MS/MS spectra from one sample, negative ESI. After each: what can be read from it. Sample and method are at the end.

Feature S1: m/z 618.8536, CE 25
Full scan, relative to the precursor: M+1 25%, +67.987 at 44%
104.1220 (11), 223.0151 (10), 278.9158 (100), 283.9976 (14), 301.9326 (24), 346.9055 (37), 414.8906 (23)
Likely inorganic or metal-containing ion. Observed at 2.4 min.

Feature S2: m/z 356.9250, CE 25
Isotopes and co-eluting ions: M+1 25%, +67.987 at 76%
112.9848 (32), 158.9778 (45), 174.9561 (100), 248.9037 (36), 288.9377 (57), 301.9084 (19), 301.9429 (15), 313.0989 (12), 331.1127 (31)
Likely inorganic or metal-containing ion. Observed at 2.4 min.

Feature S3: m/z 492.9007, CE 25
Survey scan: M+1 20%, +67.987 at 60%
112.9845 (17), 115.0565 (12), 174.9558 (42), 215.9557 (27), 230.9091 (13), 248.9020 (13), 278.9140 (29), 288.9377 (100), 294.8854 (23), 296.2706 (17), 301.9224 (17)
Likely inorganic or metal-containing ion. Observed at 2.4 min.

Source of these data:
Organism: Homo sapiens
Instrument: ABI Sciex 6600 TripleTOF
Study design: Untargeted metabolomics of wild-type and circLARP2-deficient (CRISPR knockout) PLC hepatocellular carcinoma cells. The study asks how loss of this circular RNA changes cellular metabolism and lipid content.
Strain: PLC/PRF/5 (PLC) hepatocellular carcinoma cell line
Material: Cultured cells
Genotype: wild type
Run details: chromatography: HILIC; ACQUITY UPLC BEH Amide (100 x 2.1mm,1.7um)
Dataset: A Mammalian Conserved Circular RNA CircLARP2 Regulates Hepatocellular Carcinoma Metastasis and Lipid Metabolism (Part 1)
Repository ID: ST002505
